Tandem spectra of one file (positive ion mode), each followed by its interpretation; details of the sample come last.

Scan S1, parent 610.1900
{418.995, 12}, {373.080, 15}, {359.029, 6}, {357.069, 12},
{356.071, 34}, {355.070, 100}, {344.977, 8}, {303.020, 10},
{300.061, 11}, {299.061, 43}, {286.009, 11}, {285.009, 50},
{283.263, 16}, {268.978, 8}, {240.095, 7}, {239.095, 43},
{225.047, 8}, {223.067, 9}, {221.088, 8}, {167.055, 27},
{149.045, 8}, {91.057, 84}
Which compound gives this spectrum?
Likely siloxane background ion. tR 488 s.

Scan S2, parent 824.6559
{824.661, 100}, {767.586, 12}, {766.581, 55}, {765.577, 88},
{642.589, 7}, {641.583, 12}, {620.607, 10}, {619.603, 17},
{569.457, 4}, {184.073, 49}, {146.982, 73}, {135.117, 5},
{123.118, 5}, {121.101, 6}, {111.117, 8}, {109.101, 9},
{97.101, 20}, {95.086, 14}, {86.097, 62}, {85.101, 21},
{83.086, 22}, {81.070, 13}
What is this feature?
A weak lead: PC O-40:4, C48H90NO7P, [M+H]+. Another ion of the same compound would help confirm this. tR 490 s.
Assigned peaks: m/z 824.661 C48H91NO7P+ (precursor); m/z 766.581 C44H81NO7P+ (C4H10 lost); m/z 765.577 C45H82O7P+ (C3H9N lost); m/z 620.607 C44H78N+; m/z 619.603 C41H79O3+; m/z 569.457 C30H66O7P+; m/z 184.073 C5H15NO4P+; m/z 135.117 C10H15+; m/z 123.118 C9H15+; m/z 121.101 C9H13+; m/z 111.117 C8H15+; m/z 109.101 C8H13+; m/z 97.101 C7H13+; m/z 95.086 C7H11+; m/z 86.097 C5H12N+; m/z 85.101 C6H13+; m/z 83.086 C6H11+; m/z 81.070 C6H9+

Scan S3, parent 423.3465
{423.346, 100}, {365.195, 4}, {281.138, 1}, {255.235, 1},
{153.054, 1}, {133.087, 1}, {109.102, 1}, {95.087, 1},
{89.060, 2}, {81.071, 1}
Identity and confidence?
Composition C26H47O4+; not identified further. This scan alone may not settle the call. tR 491 s.
Assigned peaks: m/z 423.346 C26H47O4+ (precursor); m/z 153.054 C8H9O3+; m/z 109.102 C8H13+; m/z 95.087 C7H11+; m/z 81.071 C6H9+

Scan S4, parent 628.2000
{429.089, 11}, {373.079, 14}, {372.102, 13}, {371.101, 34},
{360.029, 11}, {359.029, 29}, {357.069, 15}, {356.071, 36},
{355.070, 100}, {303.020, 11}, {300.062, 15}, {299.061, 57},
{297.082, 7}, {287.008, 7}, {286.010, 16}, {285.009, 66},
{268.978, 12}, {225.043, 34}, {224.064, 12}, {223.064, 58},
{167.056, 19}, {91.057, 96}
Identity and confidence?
Likely siloxane background ion. tR 488 s.

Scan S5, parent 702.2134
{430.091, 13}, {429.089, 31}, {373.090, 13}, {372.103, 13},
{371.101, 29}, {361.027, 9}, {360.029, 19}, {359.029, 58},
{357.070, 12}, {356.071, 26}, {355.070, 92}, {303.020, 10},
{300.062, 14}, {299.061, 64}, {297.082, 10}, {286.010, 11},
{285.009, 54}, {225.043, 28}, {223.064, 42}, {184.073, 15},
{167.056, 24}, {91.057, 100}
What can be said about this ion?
Likely siloxane background ion. tR 487 s.

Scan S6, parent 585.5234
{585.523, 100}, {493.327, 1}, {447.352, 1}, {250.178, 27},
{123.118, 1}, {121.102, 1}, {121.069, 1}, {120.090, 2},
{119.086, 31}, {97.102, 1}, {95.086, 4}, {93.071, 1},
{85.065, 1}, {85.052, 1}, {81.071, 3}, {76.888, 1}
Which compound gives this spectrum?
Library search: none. Tentative formulas, best first: C34H69N2O5+, score 0.14. Fragments with one fitting formula: 95.086 C7H11+, 81.071 C6H9+. tR 493 s.

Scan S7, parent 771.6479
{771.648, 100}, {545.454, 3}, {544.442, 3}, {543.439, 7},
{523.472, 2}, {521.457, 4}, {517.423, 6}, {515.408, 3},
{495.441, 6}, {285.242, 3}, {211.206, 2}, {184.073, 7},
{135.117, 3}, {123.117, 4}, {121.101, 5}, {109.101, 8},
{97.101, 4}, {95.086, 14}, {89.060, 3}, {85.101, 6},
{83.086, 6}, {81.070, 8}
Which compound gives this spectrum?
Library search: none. No formula scored well. Fragments with one fitting formula: 97.101 C7H13+, 89.060 C4H9O2+, 85.101 C6H13+, 83.086 C6H11+. tR 489 s.

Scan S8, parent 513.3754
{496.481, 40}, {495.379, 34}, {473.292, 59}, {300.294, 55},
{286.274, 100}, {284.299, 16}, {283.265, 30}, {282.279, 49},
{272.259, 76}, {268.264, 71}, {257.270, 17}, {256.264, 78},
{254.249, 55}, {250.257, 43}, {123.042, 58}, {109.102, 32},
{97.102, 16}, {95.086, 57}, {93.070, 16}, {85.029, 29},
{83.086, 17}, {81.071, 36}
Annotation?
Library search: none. No formula scored well. Fragments with one fitting formula: 109.102 C8H13+, 97.102 C7H13+, 93.070 C7H9+, 85.029 C4H5O2+, 83.086 C6H11+, 81.071 C6H9+. tR 491 s.

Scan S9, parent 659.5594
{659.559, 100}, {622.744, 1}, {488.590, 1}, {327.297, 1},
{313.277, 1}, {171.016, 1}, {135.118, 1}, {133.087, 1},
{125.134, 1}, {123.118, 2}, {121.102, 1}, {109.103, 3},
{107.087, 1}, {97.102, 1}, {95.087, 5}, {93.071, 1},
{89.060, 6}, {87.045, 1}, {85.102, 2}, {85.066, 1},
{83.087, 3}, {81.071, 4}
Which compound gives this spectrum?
Best ion formula, uncertain: C40H76NaO5+. tR 491 s.
Assigned peaks: m/z 659.559 C40H76NaO5+ (precursor); m/z 313.277 C19H37O3+; m/z 135.118 C10H15+; m/z 125.134 C9H17+; m/z 123.118 C9H15+; m/z 121.102 C9H13+; m/z 109.103 C8H13+; m/z 107.087 C8H11+; m/z 97.102 C7H13+; m/z 95.087 C7H11+; m/z 93.071 C7H9+; m/z 87.045 C4H7O2+; m/z 85.102 C6H13+; m/z 85.066 C5H9O+; m/z 83.087 C6H11+; m/z 81.071 C6H9+

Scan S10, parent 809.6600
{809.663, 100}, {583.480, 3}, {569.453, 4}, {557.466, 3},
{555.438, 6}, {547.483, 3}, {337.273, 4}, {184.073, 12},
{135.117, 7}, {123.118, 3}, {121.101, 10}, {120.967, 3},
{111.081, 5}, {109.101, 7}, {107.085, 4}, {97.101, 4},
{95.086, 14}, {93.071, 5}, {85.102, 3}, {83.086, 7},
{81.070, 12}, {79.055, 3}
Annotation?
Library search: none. No formula scored well. Fragments with one fitting formula: 123.118 C9H15+, 97.101 C7H13+, 93.071 C7H9+, 85.102 C6H13+, 83.086 C6H11+, 79.055 C6H7+. tR 491 s.

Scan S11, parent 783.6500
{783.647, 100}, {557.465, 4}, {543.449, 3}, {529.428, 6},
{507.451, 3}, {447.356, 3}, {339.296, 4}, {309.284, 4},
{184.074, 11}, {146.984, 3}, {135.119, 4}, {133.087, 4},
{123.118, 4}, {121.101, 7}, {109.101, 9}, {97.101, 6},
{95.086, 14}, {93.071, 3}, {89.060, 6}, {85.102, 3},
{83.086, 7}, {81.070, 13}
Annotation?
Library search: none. No formula scored well. Fragments with one fitting formula: 135.119 C10H15+, 123.118 C9H15+, 97.101 C7H13+, 93.071 C7H9+, 89.060 C4H9O2+, 85.102 C6H13+, 83.086 C6H11+. tR 492 s.

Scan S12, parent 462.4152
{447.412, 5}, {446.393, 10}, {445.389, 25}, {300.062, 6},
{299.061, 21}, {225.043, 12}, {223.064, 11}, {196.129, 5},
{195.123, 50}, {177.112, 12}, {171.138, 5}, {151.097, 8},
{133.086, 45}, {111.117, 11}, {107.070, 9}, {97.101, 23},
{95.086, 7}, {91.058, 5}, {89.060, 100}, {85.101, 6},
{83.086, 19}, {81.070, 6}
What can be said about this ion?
[M+NH4]+ of C26H52O5; a weak lead is 2-[2-[2-(2-octadec-9-enoxyethoxy)ethoxy]ethoxy]ethanol, CCCCCCCCC=CCCCCCCCCOCCOCCOCCOCCO or something close to it. Likely class: Organooxygen compounds. tR 491 s.
Ranked candidates for C26H52O5 [M+NH4]+: 2-[2-[2-(2-octadec-9-enoxyethoxy)ethoxy]ethoxy]ethanol, CCCCCCCCC=CCCCCCCCCOCCOCCOCCOCCO 61%; something else 39%
Assigned peaks: m/z 445.389 C26H53O5+ (NH3 lost); m/z 195.123 C8H19O5+; m/z 171.138 C10H19O2+; m/z 151.097 C6H15O4+; m/z 111.117 C8H15+; m/z 107.070 C4H11O3+; m/z 97.101 C7H13+; m/z 95.086 C7H11+; m/z 85.101 C6H13+; m/z 83.086 C6H11+; m/z 81.070 C6H9+

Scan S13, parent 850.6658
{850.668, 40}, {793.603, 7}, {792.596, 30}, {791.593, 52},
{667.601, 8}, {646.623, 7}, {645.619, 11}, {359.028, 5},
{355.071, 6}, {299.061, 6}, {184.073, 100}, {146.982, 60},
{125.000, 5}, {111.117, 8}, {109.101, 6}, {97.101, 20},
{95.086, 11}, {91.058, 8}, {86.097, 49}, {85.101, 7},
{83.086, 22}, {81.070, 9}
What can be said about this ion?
A weak lead: PC O-42:5, C50H92NO7P, [M+H]+. tR 490 s.
Assigned peaks: m/z 850.668 C50H93NO7P+ (precursor); m/z 792.596 C46H83NO7P+ (C4H10 lost); m/z 791.593 C47H84O7P+ (C3H9N lost); m/z 645.619 C43H81O3+; m/z 184.073 C5H15NO4P+; m/z 125.000 C2H6O4P+; m/z 111.117 C8H15+; m/z 109.101 C8H13+; m/z 97.101 C7H13+; m/z 95.086 C7H11+; m/z 86.097 C5H12N+; m/z 85.101 C6H13+; m/z 83.086 C6H11+; m/z 81.070 C6H9+

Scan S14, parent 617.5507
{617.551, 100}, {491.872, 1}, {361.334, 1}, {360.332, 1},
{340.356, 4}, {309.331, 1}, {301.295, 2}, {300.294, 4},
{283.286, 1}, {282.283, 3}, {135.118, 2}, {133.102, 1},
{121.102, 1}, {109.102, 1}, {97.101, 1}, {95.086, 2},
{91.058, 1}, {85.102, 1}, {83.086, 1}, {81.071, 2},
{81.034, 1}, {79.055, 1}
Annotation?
Best ion formula, uncertain: C40H73O4+. tR 492 s.

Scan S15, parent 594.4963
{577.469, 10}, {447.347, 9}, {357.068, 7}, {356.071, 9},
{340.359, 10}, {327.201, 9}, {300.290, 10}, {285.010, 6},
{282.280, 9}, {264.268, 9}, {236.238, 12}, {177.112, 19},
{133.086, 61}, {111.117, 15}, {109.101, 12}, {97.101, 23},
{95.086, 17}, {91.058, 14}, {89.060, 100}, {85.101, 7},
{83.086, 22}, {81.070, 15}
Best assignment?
[M+NH4]+ of C32H64O8; a weak lead is CCCCCCCCC=CCCCCCCCCOCCOCCOCCOCCOCCOCCOCCO or something close to it. Likely class: Organooxygen compounds. tR 488 s.
Ranked candidates for C32H64O8 [M+NH4]+: CCCCCCCCC=CCCCCCCCCOCCOCCOCCOCCOCCOCCOCCO 53%; something else 47%
Assigned peaks: m/z 577.469 C32H65O8+ (NH3 lost); m/z 340.359 C22H46NO+; m/z 327.201 C14H31O8+; m/z 300.290 C18H38NO2+; m/z 282.280 C18H36NO+; m/z 264.268 C18H34N+; m/z 236.238 C16H30N+; m/z 111.117 C8H15+; m/z 109.101 C8H13+; m/z 97.101 C7H13+; m/z 95.086 C7H11+; m/z 85.101 C6H13+; m/z 83.086 C6H11+; m/z 81.070 C6H9+

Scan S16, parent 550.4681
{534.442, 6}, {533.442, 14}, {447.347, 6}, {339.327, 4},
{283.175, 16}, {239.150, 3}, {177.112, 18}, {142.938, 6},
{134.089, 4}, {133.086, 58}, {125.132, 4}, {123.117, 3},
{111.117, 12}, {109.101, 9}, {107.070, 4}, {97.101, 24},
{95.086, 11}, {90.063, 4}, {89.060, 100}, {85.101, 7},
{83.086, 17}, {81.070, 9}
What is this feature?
[M+NH4]+ of C30H60O7; a weak lead is CCCCCCCCC=CCCCCCCCCOCCOCCOCCOCCOCCOCCO or something close to it. Likely class: Organooxygen compounds. tR 486 s.
Ranked candidates for C30H60O7 [M+NH4]+: CCCCCCCCC=CCCCCCCCCOCCOCCOCCOCCOCCOCCO 57%; something else 43%
Assigned peaks: m/z 534.442 C29H60NO7+ (CH4 lost); m/z 533.442 C30H61O7+ (NH3 lost); m/z 283.175 C12H27O7+; m/z 125.132 C9H17+; m/z 111.117 C8H15+; m/z 109.101 C8H13+; m/z 97.101 C7H13+; m/z 95.086 C7H11+; m/z 85.101 C6H13+; m/z 83.086 C6H11+; m/z 81.070 C6H9+

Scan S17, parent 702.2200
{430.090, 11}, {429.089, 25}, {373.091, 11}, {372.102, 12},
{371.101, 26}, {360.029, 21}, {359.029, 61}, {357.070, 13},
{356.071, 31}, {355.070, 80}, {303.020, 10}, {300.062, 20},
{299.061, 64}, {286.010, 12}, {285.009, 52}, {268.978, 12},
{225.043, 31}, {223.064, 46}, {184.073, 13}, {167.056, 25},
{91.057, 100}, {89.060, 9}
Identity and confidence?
Likely siloxane background ion. tR 492 s.

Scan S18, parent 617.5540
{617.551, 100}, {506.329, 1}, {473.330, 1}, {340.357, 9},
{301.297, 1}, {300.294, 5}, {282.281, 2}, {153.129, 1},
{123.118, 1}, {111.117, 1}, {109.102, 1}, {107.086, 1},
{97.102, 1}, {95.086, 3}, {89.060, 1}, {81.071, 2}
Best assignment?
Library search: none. No formula scored well. Fragments with one fitting formula: 123.118 C9H15+, 111.117 C8H15+, 109.102 C8H13+, 107.086 C8H11+, 97.102 C7H13+, 95.086 C7H11+, 89.060 C4H9O2+, 81.071 C6H9+. tR 486 s.

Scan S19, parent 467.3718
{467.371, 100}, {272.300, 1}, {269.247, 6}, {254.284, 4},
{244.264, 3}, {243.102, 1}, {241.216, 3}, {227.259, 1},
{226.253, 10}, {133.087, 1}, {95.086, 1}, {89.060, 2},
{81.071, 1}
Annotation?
Composition C26H52NaO5+; not identified further. Another ion of the same compound would help confirm this. tR 489 s.

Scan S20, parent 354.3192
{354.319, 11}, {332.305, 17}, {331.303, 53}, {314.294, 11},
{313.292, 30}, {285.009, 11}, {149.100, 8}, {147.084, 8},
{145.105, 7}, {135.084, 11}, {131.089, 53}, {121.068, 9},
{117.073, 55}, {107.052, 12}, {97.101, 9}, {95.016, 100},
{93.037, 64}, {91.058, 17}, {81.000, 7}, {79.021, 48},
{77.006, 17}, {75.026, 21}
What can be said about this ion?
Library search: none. No formula scored well. Fragments with one fitting formula: 97.101 C7H13+. tR 489 s.

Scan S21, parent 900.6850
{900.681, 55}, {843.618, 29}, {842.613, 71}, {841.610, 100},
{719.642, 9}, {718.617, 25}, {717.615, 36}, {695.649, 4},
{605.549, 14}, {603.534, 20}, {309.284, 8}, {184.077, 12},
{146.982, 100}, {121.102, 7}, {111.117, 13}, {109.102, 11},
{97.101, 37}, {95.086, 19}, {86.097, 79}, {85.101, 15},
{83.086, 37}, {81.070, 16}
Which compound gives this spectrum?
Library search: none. No formula scored well. Mass differences fit C3H9N to 841.610. Fragments with one fitting formula: 121.102 C9H13+, 111.117 C8H15+, 109.102 C8H13+, 97.101 C7H13+, 86.097 C5H12N+, 85.101 C6H13+, 83.086 C6H11+. tR 493 s.

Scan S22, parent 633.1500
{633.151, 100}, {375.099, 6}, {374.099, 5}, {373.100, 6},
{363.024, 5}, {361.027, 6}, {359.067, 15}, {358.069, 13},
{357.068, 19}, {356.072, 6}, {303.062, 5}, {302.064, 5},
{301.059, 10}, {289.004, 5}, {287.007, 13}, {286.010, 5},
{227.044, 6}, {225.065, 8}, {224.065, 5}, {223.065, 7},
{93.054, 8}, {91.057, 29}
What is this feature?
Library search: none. No formula scored well. Fragments with one fitting formula: 93.054 C3H9O3+. tR 490 s.

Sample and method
Mass spectrometer: Q Exactive
Run type: blank
Project: hair follicles propimycin detection
MassIVE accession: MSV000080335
